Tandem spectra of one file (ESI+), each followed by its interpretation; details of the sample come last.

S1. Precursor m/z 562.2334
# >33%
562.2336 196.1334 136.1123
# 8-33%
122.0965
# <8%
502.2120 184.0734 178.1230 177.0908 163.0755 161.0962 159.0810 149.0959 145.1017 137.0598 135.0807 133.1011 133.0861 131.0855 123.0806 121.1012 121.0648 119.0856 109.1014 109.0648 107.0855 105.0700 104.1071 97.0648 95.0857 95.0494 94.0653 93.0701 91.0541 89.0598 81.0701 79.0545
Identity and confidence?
Small ions: 136.1123 C9H14N+, 122.0965 C8H12N+, 119.0856 C9H11+, 94.0653 C6H8N+, 93.0701 C7H9+. Tentative formulas, best first: C21H40NO16+ 0.48. Elutes at 7.9 min.

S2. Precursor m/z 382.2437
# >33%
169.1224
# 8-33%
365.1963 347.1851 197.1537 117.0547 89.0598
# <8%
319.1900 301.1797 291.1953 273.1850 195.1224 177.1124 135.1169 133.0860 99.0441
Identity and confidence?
Likely formula C17H32O8 ([M+NH4]+, ion C17H36NO8+). A better scan would help confirm this. Confidence 0.90. Elutes at 7.9 min.
Peak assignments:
  89.0598 C4H9O2+
  99.0441 C5H7O2+
  117.0547 C5H9O3+
  133.0860 C6H13O3+
  169.1224 C10H17O2+
  177.1124 C8H17O4+
  197.1537 C12H21O2+ loss of C5H15NO6

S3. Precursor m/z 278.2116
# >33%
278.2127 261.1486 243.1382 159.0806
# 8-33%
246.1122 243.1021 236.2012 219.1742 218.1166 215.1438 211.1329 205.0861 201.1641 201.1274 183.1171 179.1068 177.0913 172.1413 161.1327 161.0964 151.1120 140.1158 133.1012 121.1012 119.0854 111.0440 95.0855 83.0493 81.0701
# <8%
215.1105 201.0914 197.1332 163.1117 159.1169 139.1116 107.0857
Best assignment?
Ion formula C17H28NO2+; adduct and structure open. A better scan would help confirm this. Confidence 0.96. Elutes at 7.9 min.
Peak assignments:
  81.0701 C6H9+ loss of C11H19NO2
  83.0493 C5H7O+ loss of C12H21NO
  95.0855 C7H11+ loss of C10H17NO2
  107.0857 C8H11+ loss of C9H17NO2
  111.0440 C6H7O2+ loss of C11H21N
  119.0854 C9H11+ loss of C8H17NO2
  121.1012 C9H13+ loss of C8H15NO2
  133.1012 C10H13+ loss of C7H15NO2
  139.1116 C9H15O+ loss of C8H13NO
  151.1120 C10H15O+ loss of C7H13NO
  159.1169 C12H15+ loss of C5H13NO2
  161.0964 C11H13O+ loss of C6H15NO
  161.1327 C12H17+ loss of C5H11NO2
  163.1117 C11H15O+ loss of C6H13NO
  177.0913 C11H13O2+ loss of C6H15N
  179.1068 C11H15O2+ loss of C6H13N
  183.1171 C14H15+ loss of C3H13NO2
  197.1332 C15H17+ loss of C2H11NO2
  201.1274 C14H17O+ loss of C3H11NO
  201.1641 C15H21+ loss of C2H7NO2
  215.1438 C15H19O+ loss of C2H9NO
  219.1742 C15H23O+ loss of C2H5NO
  236.2012 C15H26NO+ loss of C2H2O
  278.2127 C17H28NO2+ precursor

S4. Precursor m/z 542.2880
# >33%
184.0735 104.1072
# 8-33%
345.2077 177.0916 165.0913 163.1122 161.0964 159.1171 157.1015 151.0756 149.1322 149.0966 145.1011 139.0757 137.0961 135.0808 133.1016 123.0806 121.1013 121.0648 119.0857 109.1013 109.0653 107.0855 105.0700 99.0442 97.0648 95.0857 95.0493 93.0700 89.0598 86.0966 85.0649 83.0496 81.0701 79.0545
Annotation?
Tentative formulas, best first: C27H45NO8P+ 0.84. Top candidate: [M+H]+ of C27H44NO8P. Under C27H45NO8P+: peaks explained: 184.0735 C5H15NO4P+, 177.0916 C11H13O2+, 165.0913 C10H13O2+, 163.1122 C11H15O+, 161.0964 C11H13O+, 159.1171 C12H15+, 157.1015 C12H13+, 151.0756 C9H11O2+, 149.1322 C11H17+, 149.0966 C10H13O+, 145.1011 C11H13+, 139.0757 C8H11O2+, 137.0961 C9H13O+, 135.0808 C9H11O+, 133.1016 C10H13+, 123.0806 C8H11O+, 121.1013 C9H13+, 121.0648 C8H9O+, 119.0857 C9H11+, 109.1013 C8H13+, 109.0653 C7H9O+, 107.0855 C8H11+, 105.0700 C8H9+, 104.1072 C5H14NO+, 99.0442 C5H7O2+, 97.0648 C6H9O+, 95.0857 C7H11+, 95.0493 C6H7O+, 93.0700 C7H9+, 86.0966 C5H12N+, 85.0649 C5H9O+, 83.0496 C5H7O+, 81.0701 C6H9+, 79.0545 C6H7+. Elutes at 8.0 min.

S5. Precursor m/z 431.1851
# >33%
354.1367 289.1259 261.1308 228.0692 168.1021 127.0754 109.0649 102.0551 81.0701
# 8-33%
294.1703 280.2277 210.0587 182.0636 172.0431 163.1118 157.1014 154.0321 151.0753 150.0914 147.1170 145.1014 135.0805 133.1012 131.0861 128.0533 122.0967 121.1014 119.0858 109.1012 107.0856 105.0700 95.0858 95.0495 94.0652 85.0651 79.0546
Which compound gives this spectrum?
Best ion formula, uncertain: C19H31N2O7S+. Confidence 0.64. Elutes at 8.0 min.
Peak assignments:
  79.0546 C6H7+
  81.0701 C6H9+
  85.0651 C5H9O+
  94.0652 C6H8N+
  95.0495 C6H7O+
  95.0858 C7H11+
  102.0551 C4H8NO2+
  105.0700 C8H9+
  107.0856 C8H11+
  109.0649 C7H9O+
  109.1012 C8H13+
  119.0858 C9H11+
  121.1014 C9H13+
  122.0967 C8H12N+
  127.0754 C7H11O2+
  128.0533 C6H10NS+
  131.0861 C10H11+
  133.1012 C10H13+
  135.0805 C9H11O+
  145.1014 C11H13+
  147.1170 C11H15+
  150.0914 C9H12NO+
  151.0753 C9H11O2+
  154.0321 C7H8NOS+
  157.1014 C12H13+
  163.1118 C11H15O+
  168.1021 C9H14NO2+
  172.0431 C7H10NO2S+
  182.0636 C9H12NOS+
  210.0587 C10H12NO2S+
  228.0692 C10H14NO3S+
  261.1308 C16H21OS+ loss of C3H10N2O6
  280.2277 C17H30NO2+ loss of C2HNO5S
  289.1259 C17H21O2S+ loss of C2H10N2O5
  294.1703 C16H24NO4+ loss of C3H7NO3S
  354.1367 C17H24NO5S+ loss of C2H7NO2

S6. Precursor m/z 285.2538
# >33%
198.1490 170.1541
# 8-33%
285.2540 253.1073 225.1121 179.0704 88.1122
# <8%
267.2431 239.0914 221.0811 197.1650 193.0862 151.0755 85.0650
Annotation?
Likely formula C16H32N2O2 ([M+H]+, ion C16H33N2O2+). Confidence 0.87. Elutes at 8.0 min.
Peak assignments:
  88.1122 C5H14N+ loss of C11H19NO2
  170.1541 C10H20NO+ loss of C6H13NO
  197.1650 C11H21N2O+ loss of C5H12O
  198.1490 C11H20NO2+ loss of C5H13N
  285.2540 C16H33N2O2+ precursor

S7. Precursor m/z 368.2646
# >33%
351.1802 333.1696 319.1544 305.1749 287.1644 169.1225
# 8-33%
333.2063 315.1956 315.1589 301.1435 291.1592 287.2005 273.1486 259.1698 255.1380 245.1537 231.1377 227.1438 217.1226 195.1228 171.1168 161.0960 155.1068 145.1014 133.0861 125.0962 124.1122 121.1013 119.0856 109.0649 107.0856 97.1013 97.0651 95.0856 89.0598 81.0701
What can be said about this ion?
Likely formula C17H34O7 ([M+NH4]+, ion C17H38NO7+). Elutes at 8.0 min.

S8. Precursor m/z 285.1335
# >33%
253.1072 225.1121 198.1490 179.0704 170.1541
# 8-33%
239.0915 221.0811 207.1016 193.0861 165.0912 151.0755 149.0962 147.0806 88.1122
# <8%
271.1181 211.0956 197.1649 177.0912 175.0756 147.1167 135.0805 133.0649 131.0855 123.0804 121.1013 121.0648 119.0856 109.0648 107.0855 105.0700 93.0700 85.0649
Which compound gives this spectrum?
Likely formula C14H20O6 ([M+H]+, ion C14H21O6+). Confidence 0.79. Elutes at 8.0 min.
Peak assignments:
  85.0649 C5H9O+
  105.0700 C8H9+ loss of C6H12O6
  119.0856 C9H11+ loss of C5H10O6
  123.0804 C8H11O+ loss of C6H10O5
  135.0805 C9H11O+ loss of C5H10O5
  147.0806 C10H11O+ loss of C4H10O5
  149.0962 C10H13O+ loss of C4H8O5
  151.0755 C9H11O2+ loss of C5H10O4
  165.0912 C10H13O2+ loss of C4H8O4
  175.0756 C11H11O2+ loss of C3H10O4
  179.0704 C10H11O3+ loss of C4H10O3
  193.0861 C11H13O3+ loss of C3H8O3
  207.1016 C12H15O3+ loss of C2H6O3
  221.0811 C12H13O4+ loss of C2H8O2
  225.1121 C12H17O4+ loss of C2H4O2
  239.0915 C12H15O5+ loss of C2H6O
  253.1072 C13H17O5+ loss of CH4O

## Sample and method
Source given for the study: Ocean Environmental Samples
Instrument: Q Exactive
Study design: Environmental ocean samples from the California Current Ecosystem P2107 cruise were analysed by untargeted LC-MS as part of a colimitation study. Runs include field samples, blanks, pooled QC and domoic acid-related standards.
Method: Q Exactive
Project: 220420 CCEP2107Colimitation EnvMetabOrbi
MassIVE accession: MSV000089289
